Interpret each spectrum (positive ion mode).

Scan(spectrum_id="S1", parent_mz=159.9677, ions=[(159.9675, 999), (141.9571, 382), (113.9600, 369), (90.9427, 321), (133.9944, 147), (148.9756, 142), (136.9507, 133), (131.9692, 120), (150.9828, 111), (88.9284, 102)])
Losses from the precursor: H2O to 141.9571. Observed at 0.5 min.

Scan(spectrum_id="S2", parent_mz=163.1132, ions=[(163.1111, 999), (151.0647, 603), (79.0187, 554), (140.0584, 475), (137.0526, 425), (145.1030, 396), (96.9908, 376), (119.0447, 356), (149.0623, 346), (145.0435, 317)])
Losses from the precursor: H2O to 145.1030. Observed at 2.0 min.

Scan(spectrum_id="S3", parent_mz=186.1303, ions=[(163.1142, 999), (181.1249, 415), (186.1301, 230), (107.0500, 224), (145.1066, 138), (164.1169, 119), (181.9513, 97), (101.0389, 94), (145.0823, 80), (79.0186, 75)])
Unassigned. Observed at 2.4 min.

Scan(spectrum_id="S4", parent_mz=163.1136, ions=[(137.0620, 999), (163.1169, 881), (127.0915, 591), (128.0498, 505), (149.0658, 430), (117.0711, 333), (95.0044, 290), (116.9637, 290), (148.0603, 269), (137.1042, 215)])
Losses from the precursor: 2 H2O to 127.0915, C2H6O to 117.0711. Observed at 2.4 min.

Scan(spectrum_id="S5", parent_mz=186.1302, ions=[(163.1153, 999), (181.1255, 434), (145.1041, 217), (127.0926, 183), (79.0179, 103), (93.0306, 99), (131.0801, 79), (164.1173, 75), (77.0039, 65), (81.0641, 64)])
Unassigned. Observed at 2.5 min.

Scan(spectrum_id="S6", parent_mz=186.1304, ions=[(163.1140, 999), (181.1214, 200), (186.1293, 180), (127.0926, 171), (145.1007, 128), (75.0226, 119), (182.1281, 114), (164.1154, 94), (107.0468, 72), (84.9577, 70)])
No confident match or formula. Observed at 2.7 min.

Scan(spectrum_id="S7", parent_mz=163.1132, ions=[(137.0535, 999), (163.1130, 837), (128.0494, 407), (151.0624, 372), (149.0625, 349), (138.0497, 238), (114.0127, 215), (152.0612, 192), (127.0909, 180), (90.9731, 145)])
Losses from the precursor: 2 H2O to 127.0909. Observed at 2.7 min.

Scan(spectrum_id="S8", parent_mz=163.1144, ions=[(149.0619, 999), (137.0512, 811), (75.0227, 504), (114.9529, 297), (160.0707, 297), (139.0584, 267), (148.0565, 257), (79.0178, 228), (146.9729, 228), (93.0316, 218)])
Not annotated. Observed at 2.8 min.

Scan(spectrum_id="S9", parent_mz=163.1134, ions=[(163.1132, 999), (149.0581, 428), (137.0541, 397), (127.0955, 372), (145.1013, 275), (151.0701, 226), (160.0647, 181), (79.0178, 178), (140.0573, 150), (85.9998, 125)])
By mass alone: 145.1013 C11H13+, 79.0178 C5H3O+. Observed at 3.2 min.

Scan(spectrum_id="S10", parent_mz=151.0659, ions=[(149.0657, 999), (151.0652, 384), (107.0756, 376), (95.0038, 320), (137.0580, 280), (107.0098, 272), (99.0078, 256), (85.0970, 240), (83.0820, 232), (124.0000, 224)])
Losses from the precursor: CO2 to 107.0756, C4H8 to 95.0038. Observed at 3.6 min.

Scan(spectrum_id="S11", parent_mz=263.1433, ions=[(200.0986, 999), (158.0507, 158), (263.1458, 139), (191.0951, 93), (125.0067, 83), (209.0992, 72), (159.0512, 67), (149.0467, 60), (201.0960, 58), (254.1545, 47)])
Tentative formulas, best first: C11H23N2O3S+ (46% of fragment height). Observed at 3.6 min.

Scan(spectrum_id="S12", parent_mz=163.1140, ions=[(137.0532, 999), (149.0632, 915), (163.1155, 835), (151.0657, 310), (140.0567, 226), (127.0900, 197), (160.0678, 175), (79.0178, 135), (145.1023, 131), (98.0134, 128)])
Losses from the precursor: H2O to 145.1023. Observed at 3.7 min.

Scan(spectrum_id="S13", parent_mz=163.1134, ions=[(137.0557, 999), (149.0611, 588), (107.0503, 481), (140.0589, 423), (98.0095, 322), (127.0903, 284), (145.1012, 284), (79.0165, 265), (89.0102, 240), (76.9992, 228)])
Losses from the precursor: C4H8 to 107.0503. By mass alone: 145.1012 C11H13+. Observed at 3.7 min.

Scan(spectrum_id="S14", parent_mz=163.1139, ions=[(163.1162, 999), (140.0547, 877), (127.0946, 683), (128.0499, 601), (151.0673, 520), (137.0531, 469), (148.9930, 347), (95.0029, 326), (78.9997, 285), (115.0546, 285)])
Unassigned. Observed at 3.9 min.

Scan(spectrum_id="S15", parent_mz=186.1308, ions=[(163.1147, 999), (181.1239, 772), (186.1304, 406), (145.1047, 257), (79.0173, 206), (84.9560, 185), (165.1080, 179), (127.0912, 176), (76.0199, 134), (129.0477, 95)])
Unassigned. Observed at 4.0 min.

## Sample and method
Mass spectrometer: maXis 4G
Run details: run type: blank
Dataset: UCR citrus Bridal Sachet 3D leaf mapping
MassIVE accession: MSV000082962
